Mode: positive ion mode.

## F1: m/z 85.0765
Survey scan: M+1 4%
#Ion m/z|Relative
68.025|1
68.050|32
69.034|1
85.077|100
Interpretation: C4H9N2+; most likely C4H8N2 as [M+H]+. No structure assigned. (p = 0.84). Eluted at 14.5 min. Energy setting: 35.
Annotated peaks: 68.050: C4H6N+ (NH3 lost); 85.077: C4H9N2+ (precursor)

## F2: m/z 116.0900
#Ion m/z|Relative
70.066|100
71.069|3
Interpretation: C5H11N2O+; most likely C5H10N2O as [M+H]+. No structure assigned. What was isolated is the M+1 isotope of that ion. (p = 0.85) The spectrum may be mixed. Eluted at 14.5 min. Energy setting: 35.

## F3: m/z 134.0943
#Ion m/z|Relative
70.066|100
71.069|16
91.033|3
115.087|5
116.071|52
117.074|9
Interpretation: Low-mass fragments fit 70.066 C4H8N+. The spectrum may be mixed. Eluted at 14.5 min. Energy setting: 35.

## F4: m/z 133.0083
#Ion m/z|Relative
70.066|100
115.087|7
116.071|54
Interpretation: No annotation. The spectrum may be mixed. Eluted at 14.5 min. Energy setting: 35.

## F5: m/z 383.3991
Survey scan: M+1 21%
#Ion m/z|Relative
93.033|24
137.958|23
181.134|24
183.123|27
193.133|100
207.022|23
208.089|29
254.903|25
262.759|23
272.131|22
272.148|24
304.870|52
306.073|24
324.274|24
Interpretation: Tentative composition C24H51N2O+. This ion alone may not settle the call. Much of the strong signal is not assigned to this ion. Eluted at 14.6 min. Energy setting: 35.

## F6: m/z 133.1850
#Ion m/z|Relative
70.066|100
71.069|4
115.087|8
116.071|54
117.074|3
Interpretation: Not annotated. The spectrum may be mixed. Eluted at 14.6 min. Energy setting: 35.

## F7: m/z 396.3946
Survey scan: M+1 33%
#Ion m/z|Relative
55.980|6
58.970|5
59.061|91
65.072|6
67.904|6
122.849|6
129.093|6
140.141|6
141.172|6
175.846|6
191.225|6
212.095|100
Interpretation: Tentative composition C24H50N3O+. This ion alone may not settle the call. Eluted at 14.6 min. Energy setting: 35.

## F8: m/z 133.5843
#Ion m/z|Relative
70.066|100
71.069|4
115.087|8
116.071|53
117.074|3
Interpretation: Unassigned. The spectrum may be mixed. Eluted at 14.6 min. Energy setting: 35.

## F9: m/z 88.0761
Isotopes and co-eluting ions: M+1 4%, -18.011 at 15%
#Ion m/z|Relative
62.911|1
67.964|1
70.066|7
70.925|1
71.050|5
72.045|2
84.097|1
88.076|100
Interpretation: C4H10NO+; most likely C4H9NO as [M+H]+. No structure assigned. (p = 0.79). Eluted at 14.6 min. Energy setting: 35.
Annotated peaks: 70.066: C4H8N+ (H2O lost); 71.050: C4H7O+ (NH3 lost); 72.045: C3H6NO+ (CH4 lost); 88.076: C4H10NO+ (precursor)

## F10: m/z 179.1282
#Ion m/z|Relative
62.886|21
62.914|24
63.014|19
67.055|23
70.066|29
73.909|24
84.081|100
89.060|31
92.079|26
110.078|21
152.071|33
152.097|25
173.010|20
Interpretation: Low-mass fragments fit 89.060 C4H9O2+, 84.081 C5H10N+, 70.066 C4H8N+. Eluted at 14.6 min. Energy setting: 35.

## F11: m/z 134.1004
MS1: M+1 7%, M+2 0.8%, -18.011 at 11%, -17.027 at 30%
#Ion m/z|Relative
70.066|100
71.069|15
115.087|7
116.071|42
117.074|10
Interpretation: Likely Ornithine, NCCCC(N)C(=O)O (C5H12N2O2, [M+H]+). Class: Carboxylic acids and derivatives. What was isolated is the M+1 isotope of that ion. (p = 0.77). Eluted at 14.6 min. Energy setting: 35.

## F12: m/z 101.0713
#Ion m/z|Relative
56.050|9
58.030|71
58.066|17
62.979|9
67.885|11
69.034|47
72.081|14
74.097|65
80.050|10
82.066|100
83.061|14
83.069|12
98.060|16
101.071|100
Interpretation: Tentative composition C4H9N2O+. The spectrum may be mixed. Eluted at 14.6 min. Energy setting: 35.

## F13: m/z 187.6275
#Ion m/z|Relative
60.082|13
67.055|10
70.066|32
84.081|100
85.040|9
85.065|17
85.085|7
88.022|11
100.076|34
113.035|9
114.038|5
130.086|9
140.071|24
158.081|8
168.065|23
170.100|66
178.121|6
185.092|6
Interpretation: Unassigned. The spectrum may be mixed. Eluted at 14.6 min. Energy setting: 35.

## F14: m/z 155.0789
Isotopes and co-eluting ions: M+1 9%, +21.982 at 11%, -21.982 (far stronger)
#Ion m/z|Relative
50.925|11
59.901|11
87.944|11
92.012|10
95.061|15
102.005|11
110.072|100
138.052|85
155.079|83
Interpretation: Ion formula C5H12N2NaO2+; adduct and structure open. A better scan would help confirm this. Eluted at 14.7 min. Energy setting: 35.

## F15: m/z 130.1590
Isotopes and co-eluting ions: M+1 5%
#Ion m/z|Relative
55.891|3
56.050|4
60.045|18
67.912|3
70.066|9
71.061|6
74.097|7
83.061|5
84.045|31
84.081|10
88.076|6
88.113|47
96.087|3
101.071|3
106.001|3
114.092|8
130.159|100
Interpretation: Ion formula C8H20N+; adduct and structure open. Eluted at 14.7 min. Energy setting: 35.

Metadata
Species: Bacteroides thetaiotaomicron
MS platform: Thermo Q-Exactive HF
Preparation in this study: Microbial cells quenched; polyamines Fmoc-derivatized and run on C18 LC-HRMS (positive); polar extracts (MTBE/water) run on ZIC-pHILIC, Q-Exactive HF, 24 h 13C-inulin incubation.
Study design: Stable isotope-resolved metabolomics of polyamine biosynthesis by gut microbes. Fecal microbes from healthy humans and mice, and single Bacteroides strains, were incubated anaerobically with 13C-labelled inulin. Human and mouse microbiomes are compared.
Material: microbial cells
Method: HILIC-HRMS
Treatment: 13C-labelled inulin tracer
Strain: ATCC 29148
Time: 24 h
Dataset: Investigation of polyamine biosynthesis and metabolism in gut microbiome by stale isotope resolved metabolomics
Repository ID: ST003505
